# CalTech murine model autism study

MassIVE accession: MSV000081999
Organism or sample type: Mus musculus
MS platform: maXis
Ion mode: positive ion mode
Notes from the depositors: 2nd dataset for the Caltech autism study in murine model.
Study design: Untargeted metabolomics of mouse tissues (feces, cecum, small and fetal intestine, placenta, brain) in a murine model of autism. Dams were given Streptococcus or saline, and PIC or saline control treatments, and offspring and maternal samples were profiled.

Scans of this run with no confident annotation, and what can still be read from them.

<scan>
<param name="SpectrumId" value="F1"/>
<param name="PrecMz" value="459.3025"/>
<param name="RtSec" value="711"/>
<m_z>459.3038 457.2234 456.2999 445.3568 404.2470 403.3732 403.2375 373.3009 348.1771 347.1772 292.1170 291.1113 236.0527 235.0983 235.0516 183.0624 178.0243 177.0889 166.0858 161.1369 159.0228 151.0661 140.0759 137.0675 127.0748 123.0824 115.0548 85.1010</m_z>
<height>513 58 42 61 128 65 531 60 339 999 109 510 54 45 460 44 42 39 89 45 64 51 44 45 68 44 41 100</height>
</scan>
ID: By mass alone: 166.0858 C9H12NO2+, 127.0748 C7H11O2+, 85.1010 C6H13+.

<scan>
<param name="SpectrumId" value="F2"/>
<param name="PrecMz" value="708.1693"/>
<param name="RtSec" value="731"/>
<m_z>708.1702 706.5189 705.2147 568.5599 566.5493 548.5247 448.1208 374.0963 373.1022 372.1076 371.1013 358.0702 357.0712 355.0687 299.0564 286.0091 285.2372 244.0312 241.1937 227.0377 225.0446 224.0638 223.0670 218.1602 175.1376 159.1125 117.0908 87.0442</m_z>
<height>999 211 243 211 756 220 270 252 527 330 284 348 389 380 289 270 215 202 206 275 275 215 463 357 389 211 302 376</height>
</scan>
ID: By mass alone: 159.1125 C7H15N2O2+, 117.0908 C6H13O2+.

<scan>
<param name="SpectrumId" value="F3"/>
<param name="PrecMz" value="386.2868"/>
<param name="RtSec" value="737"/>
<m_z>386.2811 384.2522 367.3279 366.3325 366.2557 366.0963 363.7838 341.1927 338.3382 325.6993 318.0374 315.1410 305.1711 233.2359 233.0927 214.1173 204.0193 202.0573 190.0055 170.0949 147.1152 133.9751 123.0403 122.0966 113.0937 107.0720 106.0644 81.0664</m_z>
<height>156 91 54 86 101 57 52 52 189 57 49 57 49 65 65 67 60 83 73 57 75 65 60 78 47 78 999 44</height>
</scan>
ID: By mass alone: 170.0949 C12H12N+, 106.0644 C7H8N+.

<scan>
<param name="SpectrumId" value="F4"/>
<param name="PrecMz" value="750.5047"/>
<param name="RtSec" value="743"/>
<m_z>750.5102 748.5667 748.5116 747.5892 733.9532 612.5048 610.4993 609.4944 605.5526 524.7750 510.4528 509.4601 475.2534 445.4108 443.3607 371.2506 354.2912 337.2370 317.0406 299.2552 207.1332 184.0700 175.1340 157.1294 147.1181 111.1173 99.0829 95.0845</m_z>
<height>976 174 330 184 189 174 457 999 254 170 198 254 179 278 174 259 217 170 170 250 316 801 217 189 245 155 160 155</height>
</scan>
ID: By mass alone: 95.0845 C7H11+.

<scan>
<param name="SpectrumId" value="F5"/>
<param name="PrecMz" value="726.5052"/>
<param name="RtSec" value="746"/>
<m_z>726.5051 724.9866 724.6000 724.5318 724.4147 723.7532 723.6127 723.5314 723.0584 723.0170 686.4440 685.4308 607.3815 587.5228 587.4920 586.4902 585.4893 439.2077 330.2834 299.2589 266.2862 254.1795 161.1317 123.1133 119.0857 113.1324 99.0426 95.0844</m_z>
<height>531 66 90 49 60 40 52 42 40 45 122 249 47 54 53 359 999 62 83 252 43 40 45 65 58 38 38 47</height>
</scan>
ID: Ion formula C40H73NO8P+; adduct and structure open.

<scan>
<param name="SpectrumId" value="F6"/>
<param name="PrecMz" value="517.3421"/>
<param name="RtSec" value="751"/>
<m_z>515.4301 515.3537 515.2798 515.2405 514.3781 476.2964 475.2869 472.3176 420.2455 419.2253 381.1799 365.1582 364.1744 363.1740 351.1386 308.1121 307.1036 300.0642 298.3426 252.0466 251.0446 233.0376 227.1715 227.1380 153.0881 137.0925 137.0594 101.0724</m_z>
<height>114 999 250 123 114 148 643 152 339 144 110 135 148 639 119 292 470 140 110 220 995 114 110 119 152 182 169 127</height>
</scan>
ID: By mass alone: 137.0594 C8H9O2+.

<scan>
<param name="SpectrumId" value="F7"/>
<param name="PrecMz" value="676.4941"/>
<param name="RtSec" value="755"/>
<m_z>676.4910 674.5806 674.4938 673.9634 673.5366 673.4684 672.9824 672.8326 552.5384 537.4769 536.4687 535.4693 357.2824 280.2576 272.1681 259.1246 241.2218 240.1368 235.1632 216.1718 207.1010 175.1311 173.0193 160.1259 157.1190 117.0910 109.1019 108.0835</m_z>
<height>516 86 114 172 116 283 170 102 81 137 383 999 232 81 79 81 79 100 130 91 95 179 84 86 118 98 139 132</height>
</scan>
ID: By mass alone: 117.0910 C6H13O2+.

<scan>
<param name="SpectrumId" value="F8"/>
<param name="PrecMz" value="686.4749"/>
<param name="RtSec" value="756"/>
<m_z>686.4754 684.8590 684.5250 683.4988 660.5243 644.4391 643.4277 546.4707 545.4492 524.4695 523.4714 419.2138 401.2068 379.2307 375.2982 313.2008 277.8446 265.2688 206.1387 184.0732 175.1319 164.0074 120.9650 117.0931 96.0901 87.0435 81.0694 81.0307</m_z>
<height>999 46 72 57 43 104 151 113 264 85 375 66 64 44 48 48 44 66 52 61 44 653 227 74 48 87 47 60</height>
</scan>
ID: By mass alone: 87.0435 C4H7O2+, 81.0694 C6H9+.
